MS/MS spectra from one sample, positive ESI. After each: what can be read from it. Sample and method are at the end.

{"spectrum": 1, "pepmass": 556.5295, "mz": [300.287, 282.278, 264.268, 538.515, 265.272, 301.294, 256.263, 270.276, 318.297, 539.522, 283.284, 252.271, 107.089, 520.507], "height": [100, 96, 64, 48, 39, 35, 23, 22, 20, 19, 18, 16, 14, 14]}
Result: Composition C34H70NO4+; not identified further. A better scan would help confirm this. It comes off at 6.8 min.

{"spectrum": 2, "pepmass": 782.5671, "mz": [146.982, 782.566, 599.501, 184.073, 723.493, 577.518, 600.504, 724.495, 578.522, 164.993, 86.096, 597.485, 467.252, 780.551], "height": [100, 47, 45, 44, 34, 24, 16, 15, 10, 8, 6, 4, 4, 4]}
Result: Ion formula probably C42H82NNaO8P+. Confidence 0.86. It comes off at 6.3 min.
Peak formulas, by exact mass: 782.566: C42H82NNaO8P+ precursor; 723.493: C39H73NaO8P+; 164.993: C2H7NaO5P+; 146.982: C2H5NaO4P+; 86.096: C5H12N+

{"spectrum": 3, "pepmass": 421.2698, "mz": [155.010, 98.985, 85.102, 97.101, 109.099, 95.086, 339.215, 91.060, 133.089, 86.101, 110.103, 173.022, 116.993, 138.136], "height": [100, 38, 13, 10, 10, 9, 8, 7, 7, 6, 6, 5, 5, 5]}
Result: Ion formula probably C21H42O6P+. A better scan would help confirm this. Confidence 0.68. It comes off at 5.0 min.
Ranked candidates for C21H41O6P [M+H]+: 0.22 CPA(18:0/0:0), CCCCCCCCCCCCCCCCCC(=O)OCC1COP(=O)(O)O1; 0.07 CCCCCCCC=CCCCCCCCCC1OCC(COP(=O)(O)O)O1; 0.05 CCCCCCCCC=CCCCCCCCC1OCC(COP(=O)(O)O)O1; 0.66 not listed
Peak formulas, by exact mass: 155.010: C3H8O5P+; 98.985: H4O4P+; 97.101: C7H13+; 85.102: C6H13+

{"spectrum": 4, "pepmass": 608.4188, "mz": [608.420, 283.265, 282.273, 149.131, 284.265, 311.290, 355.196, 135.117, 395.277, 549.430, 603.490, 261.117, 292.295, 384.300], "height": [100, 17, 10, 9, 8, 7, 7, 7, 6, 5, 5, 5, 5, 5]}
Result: Ion formula probably C36H60NNaO3P+. Another ion of the same compound would help confirm this. It comes off at 7.3 min.

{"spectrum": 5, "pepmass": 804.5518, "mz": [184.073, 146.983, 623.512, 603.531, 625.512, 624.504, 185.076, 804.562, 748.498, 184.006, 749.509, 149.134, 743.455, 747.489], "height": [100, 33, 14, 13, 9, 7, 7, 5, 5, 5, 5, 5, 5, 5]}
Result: Probably PC 38:7, C46H78NO8P, as [M+H]+. A better scan would help confirm this. Confidence 0.88. It comes off at 6.5 min.
Peak formulas, by exact mass: 804.562: C46H79NO8P+ precursor; 749.509: C43H74O8P+; 603.531: C39H71O4+; 184.073: C5H15NO4P+; 146.983: C4H4O4P+

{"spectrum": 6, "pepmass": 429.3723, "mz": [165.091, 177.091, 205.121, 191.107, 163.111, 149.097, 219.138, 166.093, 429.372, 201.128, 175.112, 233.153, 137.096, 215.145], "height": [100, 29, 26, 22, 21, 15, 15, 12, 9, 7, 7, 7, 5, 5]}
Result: Likely formula C29H48O2 ([M+H]+, ion C29H49O2+). Confidence 0.72. It comes off at 7.8 min.
Ranked candidates for C29H48O2 [M+H]+: 0.30 C=C(C)CCCC(C)CCCC(C)CCCC1(C)CCc2c(C)c(O)c(C)c(C)c2O1; 0.03 C=C(C)C(CCC(C)CCCC(C)C)CCC1(C)CCc2c(C)c(O)c(C)c(C)c2O1; 0.67 not listed
Peak formulas, by exact mass: 429.372: C29H49O2+ precursor; 233.153: C15H21O2+; 219.138: C14H19O2+; 201.128: C14H17O+; 191.107: C12H15O2+; 177.091: C11H13O2+; 175.112: C12H15O+; 165.091: C10H13O2+; 163.111: C11H15O+; 137.096: C9H13O+

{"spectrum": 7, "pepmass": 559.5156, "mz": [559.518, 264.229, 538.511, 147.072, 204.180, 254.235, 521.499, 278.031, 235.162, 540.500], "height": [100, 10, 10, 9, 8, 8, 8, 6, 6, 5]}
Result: Composition C34H68N2NaO2+; not identified further. Another ion of the same compound would help confirm this. It comes off at 7.6 min.

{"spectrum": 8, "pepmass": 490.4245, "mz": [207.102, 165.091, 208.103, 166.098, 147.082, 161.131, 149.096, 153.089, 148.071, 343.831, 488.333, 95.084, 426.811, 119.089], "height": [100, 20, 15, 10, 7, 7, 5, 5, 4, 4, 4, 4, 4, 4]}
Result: Tentatively alpha-TOCHOPHERYL ACETATE, CC(=O)Oc1c(C)c(C)c2c(c1C)CCC(C)(CCCC(C)CCCC(C)CCCC(C)C)O2 or a related isomer (C31H52O3, [M+NH4]+). A better scan would help confirm this. Confidence 0.52. It comes off at 7.7 min.
Ranked candidates for C31H52O3 [M+NH4]+: 0.30 alpha-TOCHOPHERYL ACETATE, CC(=O)Oc1c(C)c(C)c2c(c1C)CCC(C)(CCCC(C)CCCC(C)CCCC(C)C)O2; 0.70 not listed
Peak formulas, by exact mass: 207.102: C12H15O3+; 166.098: C10H14O2+•; 165.091: C10H13O2+; 161.131: C12H17+; 149.096: C10H13O+

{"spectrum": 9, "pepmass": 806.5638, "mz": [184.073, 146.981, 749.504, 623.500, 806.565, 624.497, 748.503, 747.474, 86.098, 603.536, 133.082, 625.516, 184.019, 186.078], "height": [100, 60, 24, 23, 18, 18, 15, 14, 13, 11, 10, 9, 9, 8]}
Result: Likely formula C46H80NO8P ([M+H]+, ion C46H81NO8P+). Likely class: Glycerophospholipids. A better scan would help confirm this. Confidence 0.75. It comes off at 7.1 min.
Peak formulas, by exact mass: 806.565: C46H81NO8P+ precursor; 748.503: C43H73O8P+•; 184.073: C5H15NO4P+

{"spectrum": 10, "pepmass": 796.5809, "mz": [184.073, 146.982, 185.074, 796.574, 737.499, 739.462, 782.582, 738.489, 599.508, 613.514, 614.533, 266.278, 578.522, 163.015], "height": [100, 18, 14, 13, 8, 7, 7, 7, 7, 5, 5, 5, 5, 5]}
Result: Likely formula C45H82NO8P ([M+H]+, ion C45H83NO8P+). Confidence 0.76. It comes off at 6.5 min.
Peak formulas, by exact mass: 184.073: C5H15NO4P+; 163.015: C5H8O4P+

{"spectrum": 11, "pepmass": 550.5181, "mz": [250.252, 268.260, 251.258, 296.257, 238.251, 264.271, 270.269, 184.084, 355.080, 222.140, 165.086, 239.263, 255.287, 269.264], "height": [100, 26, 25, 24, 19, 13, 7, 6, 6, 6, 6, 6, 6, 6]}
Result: Likely formula C35H67NO3 ([M+H]+, ion C35H68NO3+). Confidence 0.96. It comes off at 7.2 min.
Peak formulas, by exact mass: 296.257: C18H34NO2+; 250.252: C17H32N+

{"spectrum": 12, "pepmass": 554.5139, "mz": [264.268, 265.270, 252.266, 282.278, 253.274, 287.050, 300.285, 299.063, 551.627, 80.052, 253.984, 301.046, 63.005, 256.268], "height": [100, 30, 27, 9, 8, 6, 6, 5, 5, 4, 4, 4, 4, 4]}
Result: Probably Cer 34:1;O3, C34H67NO4, as [M+H]+. A better scan would help confirm this. Confidence 0.71. It comes off at 6.9 min.
Peak formulas, by exact mass: 282.278: C18H36NO+; 264.268: C18H34N+

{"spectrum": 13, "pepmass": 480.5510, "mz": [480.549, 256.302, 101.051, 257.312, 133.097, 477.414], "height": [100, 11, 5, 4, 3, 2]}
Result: Ion formula probably C33H70N+. A better scan would help confirm this. It comes off at 6.1 min.

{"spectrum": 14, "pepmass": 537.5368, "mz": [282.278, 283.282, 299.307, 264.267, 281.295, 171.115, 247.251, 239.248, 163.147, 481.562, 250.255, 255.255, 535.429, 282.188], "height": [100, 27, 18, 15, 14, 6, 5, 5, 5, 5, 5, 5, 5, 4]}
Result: Tentatively N-[2-(hexadecanoylamino)ethyl]hexadecanamide, CCCCCCCCCCCCCCCC(=O)NCCNC(=O)CCCCCCCCCCCCCCC or a related isomer (C34H68N2O2, [M+H]+). A better scan would help confirm this. Confidence 0.70. It comes off at 7.5 min.
Ranked candidates for C34H68N2O2 [M+H]+: 0.70 N-[2-(hexadecanoylamino)ethyl]hexadecanamide, CCCCCCCCCCCCCCCC(=O)NCCNC(=O)CCCCCCCCCCCCCCC; 0.30 not listed
Peak formulas, by exact mass: 299.307: C18H39N2O+; 282.278: C18H36NO+; 281.295: C18H37N2+; 264.267: C18H34N+; 239.248: C15H31N2+; 163.147: C12H19+

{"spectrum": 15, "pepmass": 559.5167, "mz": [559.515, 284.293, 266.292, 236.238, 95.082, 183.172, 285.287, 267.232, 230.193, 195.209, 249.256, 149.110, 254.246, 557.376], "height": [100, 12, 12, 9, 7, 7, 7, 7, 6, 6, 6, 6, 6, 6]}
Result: Ion formula probably C34H68N2NaO2+. Another ion of the same compound would help confirm this. It comes off at 7.5 min.

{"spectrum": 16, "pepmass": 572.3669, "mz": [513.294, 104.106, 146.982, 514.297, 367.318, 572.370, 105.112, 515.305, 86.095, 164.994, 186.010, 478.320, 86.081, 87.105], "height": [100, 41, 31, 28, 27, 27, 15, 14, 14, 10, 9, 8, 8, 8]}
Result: Probably LPC 20:1, C28H56NO7P, as [M+Na]+. A better scan would help confirm this. Confidence 0.78. It comes off at 4.5 min.
Peak formulas, by exact mass: 572.370: C28H56NNaO7P+ precursor; 513.294: C25H47NaO7P+; 146.982: C2H5NaO4P+; 86.095: C5H12N+

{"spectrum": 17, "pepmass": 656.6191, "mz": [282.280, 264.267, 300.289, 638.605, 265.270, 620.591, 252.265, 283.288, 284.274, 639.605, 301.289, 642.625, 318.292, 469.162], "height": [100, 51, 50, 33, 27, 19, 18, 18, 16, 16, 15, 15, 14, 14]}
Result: Probably Cer 40:0;O4, C40H81NO5, as [M+H]+. A better scan would help confirm this. Confidence 0.71. It comes off at 7.4 min.
Peak formulas, by exact mass: 638.605: C40H80NO4+; 318.292: C22H38O+•; 300.289: C18H38NO2+; 282.280: C18H36NO+; 264.267: C18H34N+

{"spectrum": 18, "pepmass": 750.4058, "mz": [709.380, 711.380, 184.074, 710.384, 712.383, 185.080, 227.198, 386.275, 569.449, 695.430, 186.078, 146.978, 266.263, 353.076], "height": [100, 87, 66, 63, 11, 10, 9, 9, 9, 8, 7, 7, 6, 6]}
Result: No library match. Formula: undetermined. It comes off at 7.6 min.

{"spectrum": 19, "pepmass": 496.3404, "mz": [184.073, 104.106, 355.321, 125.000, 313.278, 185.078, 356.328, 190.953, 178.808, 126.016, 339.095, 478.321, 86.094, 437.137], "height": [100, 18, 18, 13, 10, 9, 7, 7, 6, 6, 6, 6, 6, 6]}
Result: Composition C24H51NO7P+; not identified further. Likely class: Glycerophospholipids. A better scan would help confirm this. Confidence 0.98. It comes off at 4.6 min.
Peak formulas, by exact mass: 355.321: C22H43O3+; 184.073: C5H15NO4P+; 125.000: C2H6O4P+; 104.106: C5H14NO+

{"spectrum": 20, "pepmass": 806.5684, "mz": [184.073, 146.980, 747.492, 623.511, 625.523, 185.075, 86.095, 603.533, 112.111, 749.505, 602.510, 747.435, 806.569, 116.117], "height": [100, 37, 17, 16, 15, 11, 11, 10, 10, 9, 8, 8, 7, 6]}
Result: Likely formula C46H80NO8P ([M+H]+, ion C46H81NO8P+). Likely class: Glycerophospholipids. Confidence 0.80. It comes off at 7.2 min.
Peak formulas, by exact mass: 806.569: C46H81NO8P+ precursor; 747.492: C43H72O8P+; 625.523: C44H67NO+•; 603.533: C39H71O4+; 184.073: C5H15NO4P+; 86.095: C5H12N+

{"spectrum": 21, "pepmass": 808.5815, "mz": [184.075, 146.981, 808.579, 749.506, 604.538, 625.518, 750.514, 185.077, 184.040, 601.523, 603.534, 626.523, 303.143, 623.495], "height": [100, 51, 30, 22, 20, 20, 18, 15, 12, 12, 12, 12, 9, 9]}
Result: Likely formula C46H82NO8P ([M+H]+, ion C46H83NO8P+). Likely class: Glycerophospholipids. A better scan would help confirm this. Confidence 0.90. It comes off at 7.9 min.
Peak formulas, by exact mass: 808.579: C46H83NO8P+ precursor; 750.514: C43H75O8P+•; 626.523: C41H70O4+•; 603.534: C39H71O4+; 184.075: C12H10NO+

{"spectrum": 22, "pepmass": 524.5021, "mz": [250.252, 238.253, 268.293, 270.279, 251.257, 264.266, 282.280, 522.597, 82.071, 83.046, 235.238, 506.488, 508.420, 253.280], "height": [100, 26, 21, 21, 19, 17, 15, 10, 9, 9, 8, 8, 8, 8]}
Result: Likely formula C33H65NO3 ([M+H]+, ion C33H66NO3+). Confidence 0.81. It comes off at 7.1 min.
Peak formulas, by exact mass: 282.280: C18H36NO+; 270.279: C17H36NO+; 250.252: C17H32N+; 238.253: C16H32N+

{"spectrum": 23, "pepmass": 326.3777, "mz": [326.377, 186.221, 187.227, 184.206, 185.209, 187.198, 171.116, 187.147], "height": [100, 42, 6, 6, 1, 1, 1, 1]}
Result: Tentatively Didecyl-dimethylammonium, CCCCCCCCCC[N+](C)(C)CCCCCCCCCC or a related isomer (C22H48N, [M]+). A better scan would help confirm this. Confidence 0.54. It comes off at 5.6 min.
Ranked candidates for C22H48N [M]+: 0.54 Didecyl-dimethylammonium, CCCCCCCCCC[N+](C)(C)CCCCCCCCCC; 0.46 not listed
Peak formulas, by exact mass: 326.377: C22H48N+ precursor; 186.221: C12H28N+; 184.206: C12H26N+

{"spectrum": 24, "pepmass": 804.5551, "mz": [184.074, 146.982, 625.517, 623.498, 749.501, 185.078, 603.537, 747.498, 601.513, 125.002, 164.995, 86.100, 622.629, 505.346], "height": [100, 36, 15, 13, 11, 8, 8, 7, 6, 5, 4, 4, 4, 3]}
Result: Probably PC 38:7, C46H78NO8P, as [M+H]+. A better scan would help confirm this. Confidence 0.87. It comes off at 6.5 min.
Peak formulas, by exact mass: 749.501: C42H72NO8P+•; 623.498: C34H72O7P+; 184.074: C5H15NO4P+; 164.995: C4H6O5P+

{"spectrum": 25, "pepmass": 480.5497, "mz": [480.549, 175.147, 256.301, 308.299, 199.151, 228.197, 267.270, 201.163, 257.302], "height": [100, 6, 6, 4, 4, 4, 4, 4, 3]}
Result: Composition C33H70N+; not identified further. A better scan would help confirm this. It comes off at 6.1 min.

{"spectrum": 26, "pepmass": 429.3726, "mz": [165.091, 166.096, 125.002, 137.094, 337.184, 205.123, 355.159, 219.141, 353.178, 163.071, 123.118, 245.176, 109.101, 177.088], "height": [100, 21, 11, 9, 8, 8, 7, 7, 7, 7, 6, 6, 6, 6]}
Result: Ion formula probably C29H49O2+. Confidence 0.87. It comes off at 6.7 min.
Peak formulas, by exact mass: 205.123: C13H17O2+; 165.091: C10H13O2+; 109.101: C8H13+

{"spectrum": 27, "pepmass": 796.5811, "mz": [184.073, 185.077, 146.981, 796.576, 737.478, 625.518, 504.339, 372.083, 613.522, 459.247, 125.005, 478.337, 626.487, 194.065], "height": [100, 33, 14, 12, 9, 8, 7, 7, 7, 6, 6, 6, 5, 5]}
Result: Likely formula C45H82NO8P ([M+H]+, ion C45H83NO8P+). Confidence 0.76. It comes off at 6.5 min.
Peak formulas, by exact mass: 796.576: C45H83NO8P+ precursor; 184.073: C5H15NO4P+

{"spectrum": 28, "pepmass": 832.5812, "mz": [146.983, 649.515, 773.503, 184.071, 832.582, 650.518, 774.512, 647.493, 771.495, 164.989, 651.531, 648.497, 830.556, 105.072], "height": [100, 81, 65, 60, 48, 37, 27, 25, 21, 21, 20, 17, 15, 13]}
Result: Probably PC O-38:5;O, C46H84NO8P, as [M+Na]+. Confidence 0.76. It comes off at 6.1 min.
Peak formulas, by exact mass: 832.582: C46H84NNaO8P+ precursor; 146.983: C4H4O4P+

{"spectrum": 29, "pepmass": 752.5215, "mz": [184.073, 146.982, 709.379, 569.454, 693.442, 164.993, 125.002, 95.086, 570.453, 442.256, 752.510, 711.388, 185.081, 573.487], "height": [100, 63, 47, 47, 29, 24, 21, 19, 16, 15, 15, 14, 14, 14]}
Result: Probably PC 34:5, C42H74NO8P, as [M+H]+. Confidence 0.80. It comes off at 7.2 min.
Peak formulas, by exact mass: 573.487: C37H65O4+; 570.453: C36H60NO4+; 442.256: C19H41NO8P+; 185.081: C9H13O4+; 184.073: C5H15NO4P+; 95.086: C7H11+

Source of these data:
Organism or sample type: Mus musculus
Acquired on: impact
Run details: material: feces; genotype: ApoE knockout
Project: ApoE-Knockout Mice Hypoxia Antibiotics
Keywords: Fecal, Mouse, Hypoxia
